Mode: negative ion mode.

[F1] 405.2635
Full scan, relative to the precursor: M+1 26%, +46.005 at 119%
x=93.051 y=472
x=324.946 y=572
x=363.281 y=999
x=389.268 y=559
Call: Composition C24H37O5-; not identified further. A better scan would help confirm this. Some main peaks are unassigned, so the spectrum may be mixed. Eluted at 280 s. Collision energy 30.

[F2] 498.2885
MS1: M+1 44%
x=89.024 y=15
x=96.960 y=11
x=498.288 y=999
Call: Ion formula probably C26H44NO6S-. Eluted at 280 s. Collision energy 30.
Peak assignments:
  89.024 C3H5O3-
  96.960 HO4S-
  498.288 precursor

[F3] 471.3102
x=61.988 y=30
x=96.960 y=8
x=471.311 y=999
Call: Ion formula probably C29H43O5-. A better scan would help confirm this. The spectrum may be mixed. Eluted at 281 s. Collision energy 30.

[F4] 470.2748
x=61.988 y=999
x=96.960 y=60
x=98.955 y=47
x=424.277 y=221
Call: Ion formula probably C24H40NO8-. A better scan would help confirm this. Eluted at 281 s. Collision energy 30.

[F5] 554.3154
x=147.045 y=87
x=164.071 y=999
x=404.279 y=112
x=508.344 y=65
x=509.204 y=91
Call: Ranked ion formulas (unconfirmed): C29H50NO5P2- (75% of fragment height). The spectrum may be mixed. Eluted at 282 s. Collision energy 30.

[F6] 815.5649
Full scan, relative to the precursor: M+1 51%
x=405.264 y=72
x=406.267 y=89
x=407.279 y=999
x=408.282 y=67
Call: Ion formula probably C48H79O10-. Likely class: Steroids and steroid derivatives. Eluted at 283 s. Collision energy 30.
Peak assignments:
  405.264 C24H37O5-
  407.279 C24H39O5-

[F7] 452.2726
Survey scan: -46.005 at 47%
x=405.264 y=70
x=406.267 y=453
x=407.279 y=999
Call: Composition C25H39O7-; not identified further. Likely class: Steroids and steroid derivatives. The selected precursor is its M+1 isotope peak. Eluted at 283 s. Collision energy 30.

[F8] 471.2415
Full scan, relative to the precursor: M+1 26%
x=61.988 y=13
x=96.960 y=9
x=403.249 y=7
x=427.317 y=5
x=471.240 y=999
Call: Composition C24H39O7S-; not identified further. A better scan would help confirm this. Eluted at 284 s. Collision energy 30.

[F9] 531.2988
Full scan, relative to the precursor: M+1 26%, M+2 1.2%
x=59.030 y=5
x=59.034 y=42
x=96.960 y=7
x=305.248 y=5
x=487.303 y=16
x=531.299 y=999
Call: Ion formula probably C27H47O8S-. Eluted at 284 s. Collision energy 30.

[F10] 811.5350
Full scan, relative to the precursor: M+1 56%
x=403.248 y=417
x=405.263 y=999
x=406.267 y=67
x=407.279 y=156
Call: Ion formula probably C48H75O10-. Eluted at 284 s. Collision energy 30.
Peak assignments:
  403.248 C24H35O5-
  405.263 C24H37O5-
  407.279 C24H39O5-

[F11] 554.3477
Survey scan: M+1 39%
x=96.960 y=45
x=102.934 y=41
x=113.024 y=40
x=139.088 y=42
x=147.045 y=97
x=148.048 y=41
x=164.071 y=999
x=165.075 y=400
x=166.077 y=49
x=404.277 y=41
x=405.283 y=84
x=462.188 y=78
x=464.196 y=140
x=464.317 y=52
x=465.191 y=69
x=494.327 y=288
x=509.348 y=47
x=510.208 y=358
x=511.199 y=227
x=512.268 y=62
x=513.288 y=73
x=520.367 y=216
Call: Composition C33H48NO6-; not identified further. Some main peaks are unassigned, so the spectrum may be mixed. Eluted at 284 s. Collision energy 30.

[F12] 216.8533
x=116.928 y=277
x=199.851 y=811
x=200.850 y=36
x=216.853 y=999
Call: Reads as inorganic or metal-containing ion. Eluted at 284 s. Collision energy 30.

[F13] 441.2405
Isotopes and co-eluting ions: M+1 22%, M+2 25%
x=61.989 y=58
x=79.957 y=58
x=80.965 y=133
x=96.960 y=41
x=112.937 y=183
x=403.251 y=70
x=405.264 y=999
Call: Ion C24H38ClO5-, likely [M+Cl]- of C24H38O5; structure open. Likely class: Steroids and steroid derivatives. A better scan would help confirm this. Eluted at 284 s. Collision energy 30.
Peak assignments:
  405.264 C24H37O5- (loss of HCl)
Possible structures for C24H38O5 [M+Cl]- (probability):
  3-Dehydrocholic acid, CC(CCC(=O)O)C1CCC2C3C(O)CC4CC(=O)CCC4(C)C3CC(O)C12C: 0.30
  none of these: 0.70

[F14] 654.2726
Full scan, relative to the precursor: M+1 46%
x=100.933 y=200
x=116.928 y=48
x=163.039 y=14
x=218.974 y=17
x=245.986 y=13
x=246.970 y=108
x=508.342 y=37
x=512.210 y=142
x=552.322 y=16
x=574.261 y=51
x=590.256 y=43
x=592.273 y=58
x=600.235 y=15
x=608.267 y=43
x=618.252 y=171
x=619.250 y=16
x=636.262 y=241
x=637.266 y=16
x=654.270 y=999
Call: Precursor loses H2O to 636.262, 2 H2O to 618.252, CH2O2 to 608.267, CH2O2 + H2O to 590.256. Eluted at 285 s. Collision energy 30.

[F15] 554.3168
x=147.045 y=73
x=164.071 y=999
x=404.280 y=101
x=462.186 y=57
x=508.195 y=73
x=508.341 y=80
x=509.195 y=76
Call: Ranked ion formulas (unconfirmed): C25H48NO12- (60% of fragment height). If C25H48NO12-: assigned ions: 404.280 C24H38NO4-, 164.071 C9H10NO2-, 147.045 C9H7O2-. The spectrum may be mixed. Eluted at 285 s. Collision energy 30.

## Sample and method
Organism: Mus musculus
Acquired on: Thermo Orbitrap Exploris 120
Dose: 0 mg/kg
Treatment: saline control (gavage)
Extract: 80% methanol-water
Material: ileal contents
Strain: C57BL/6J
Time: 8 weeks
Title: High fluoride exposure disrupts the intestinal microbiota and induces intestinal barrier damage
